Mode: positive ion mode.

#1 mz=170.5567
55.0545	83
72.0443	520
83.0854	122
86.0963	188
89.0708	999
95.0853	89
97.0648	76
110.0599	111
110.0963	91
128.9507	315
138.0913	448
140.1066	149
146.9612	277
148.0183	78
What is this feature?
Formula: undetermined. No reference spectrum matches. Eluted at 602 s.

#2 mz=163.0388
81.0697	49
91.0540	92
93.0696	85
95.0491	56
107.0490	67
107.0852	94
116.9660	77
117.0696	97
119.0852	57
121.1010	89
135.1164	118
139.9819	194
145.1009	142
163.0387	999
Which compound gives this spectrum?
The ion is C9H7O3+. Another ion of the same compound would help confirm this. Eluted at 603 s.

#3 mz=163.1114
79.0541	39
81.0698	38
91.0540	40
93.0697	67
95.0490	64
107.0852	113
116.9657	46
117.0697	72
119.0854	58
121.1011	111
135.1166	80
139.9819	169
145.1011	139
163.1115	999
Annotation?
The ion is C11H15O+. Eluted at 604 s.
Peak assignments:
163.1115 precursor
145.1011 C11H13+
135.1166 C10H15+
121.1011 C9H13+
119.0854 C9H11+
117.0697 C9H9+
107.0852 C8H11+
95.0490 C6H7O+
93.0697 C7H9+
91.0540 C7H7+
81.0698 C6H9+
79.0541 C6H7+

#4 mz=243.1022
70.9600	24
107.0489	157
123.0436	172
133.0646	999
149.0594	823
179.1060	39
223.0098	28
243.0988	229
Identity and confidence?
[M+H]+ of C15H14O3, probably Equol, Oc1ccc(C2COc3cc(O)ccc3C2)cc1. Class: Isoflavonoids. Eluted at 605 s.
Peak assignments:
243.0988 precursor
149.0594 C9H9O2+ (piece *C1COc2cc(O)ccc2C1)
133.0646 C9H9O+
123.0436 C7H7O2+
107.0489 C7H7O+ hydroxybenzyl
Ranked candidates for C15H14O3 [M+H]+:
Equol, Oc1ccc(C2COc3cc(O)ccc3C2)cc1 (80%)
7,4'-Dihydroxyflavan, Oc1ccc(C2CCc3ccc(O)cc3O2)cc1 (4%)
other (16%)

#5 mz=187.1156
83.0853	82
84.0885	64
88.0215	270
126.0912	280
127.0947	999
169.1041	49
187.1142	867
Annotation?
The ion is C9H16NO3+. What was isolated is the M+1 isotope of that ion. Eluted at 606 s.

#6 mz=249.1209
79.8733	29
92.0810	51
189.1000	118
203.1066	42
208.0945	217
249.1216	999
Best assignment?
Best ion formula, uncertain: C11H18N2NaO3+. Another ion of the same compound would help confirm this. Eluted at 608 s.
Peak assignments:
249.1216 precursor
208.0945 C9H15NNaO3+
189.1000 C9H14N2NaO+

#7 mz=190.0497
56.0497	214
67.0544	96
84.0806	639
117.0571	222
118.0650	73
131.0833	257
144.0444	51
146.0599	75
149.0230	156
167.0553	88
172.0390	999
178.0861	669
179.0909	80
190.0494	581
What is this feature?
C10H8NO3+; most likely C10H7NO3 as [M+H]+. No structure assigned. Eluted at 608 s.

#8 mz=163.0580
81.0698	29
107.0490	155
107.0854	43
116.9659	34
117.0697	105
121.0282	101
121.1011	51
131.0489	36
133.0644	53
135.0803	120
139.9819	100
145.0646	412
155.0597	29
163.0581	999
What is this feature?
Fragments with one fitting formula: 117.0697 C9H9+. Formula: undetermined. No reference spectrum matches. Eluted at 611 s.

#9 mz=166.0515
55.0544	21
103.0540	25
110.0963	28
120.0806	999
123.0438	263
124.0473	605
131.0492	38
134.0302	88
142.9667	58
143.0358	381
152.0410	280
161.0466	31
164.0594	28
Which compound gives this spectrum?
Fragments with one fitting formula: 123.0438 C7H7O2+. Formula: undetermined. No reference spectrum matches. Eluted at 612 s.

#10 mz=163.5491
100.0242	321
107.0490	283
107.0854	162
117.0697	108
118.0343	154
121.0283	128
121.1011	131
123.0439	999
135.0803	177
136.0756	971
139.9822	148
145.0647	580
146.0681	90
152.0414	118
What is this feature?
Formula: undetermined. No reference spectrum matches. Eluted at 612 s.

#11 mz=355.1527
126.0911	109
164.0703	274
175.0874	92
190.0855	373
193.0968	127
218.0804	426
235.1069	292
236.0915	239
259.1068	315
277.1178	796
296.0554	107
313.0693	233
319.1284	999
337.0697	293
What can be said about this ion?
Fragments with one fitting formula: 126.0911 C7H12NO+. Formula: undetermined. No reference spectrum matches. Eluted at 614 s.

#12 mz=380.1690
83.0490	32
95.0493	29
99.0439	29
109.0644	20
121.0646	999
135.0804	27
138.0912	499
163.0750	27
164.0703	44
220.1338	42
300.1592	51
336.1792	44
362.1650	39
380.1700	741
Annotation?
Best ion formula, uncertain: C19H26NO7+. Eluted at 615 s.
Peak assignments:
380.1700 precursor
336.1792 C18H26NO5+
300.1592 C18H22NO3+
220.1338 C13H18NO2+
164.0703 C9H10NO2+
138.0912 C8H12NO+
121.0646 C8H9O+

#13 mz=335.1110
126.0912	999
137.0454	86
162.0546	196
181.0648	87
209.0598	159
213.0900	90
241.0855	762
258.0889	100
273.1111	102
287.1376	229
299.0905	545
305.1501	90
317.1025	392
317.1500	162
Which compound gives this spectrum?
Precursor loses 2 H2O to 299.0905. Fragments with one fitting formula: 137.0454 C5H5N4O+, 126.0912 C7H12NO+. Formula: undetermined. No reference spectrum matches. Eluted at 620 s.

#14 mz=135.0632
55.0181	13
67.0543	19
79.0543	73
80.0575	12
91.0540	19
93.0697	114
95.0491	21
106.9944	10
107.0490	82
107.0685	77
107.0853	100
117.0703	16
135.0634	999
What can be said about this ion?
Best ion formula, uncertain: C8H8NO+. What was isolated is the M+1 isotope of that ion. Eluted at 624 s.

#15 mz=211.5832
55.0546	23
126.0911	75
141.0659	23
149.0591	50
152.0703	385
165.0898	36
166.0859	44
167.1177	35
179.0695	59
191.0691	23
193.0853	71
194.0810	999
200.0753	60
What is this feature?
Formula: undetermined. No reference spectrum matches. Eluted at 624 s.

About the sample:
Organism: Homo sapiens
Run details: treatment: omnivore diet; method: LC-MS/MS positive, data-dependent MS2 setting IE2; material: stool; extract: lyophilized
Data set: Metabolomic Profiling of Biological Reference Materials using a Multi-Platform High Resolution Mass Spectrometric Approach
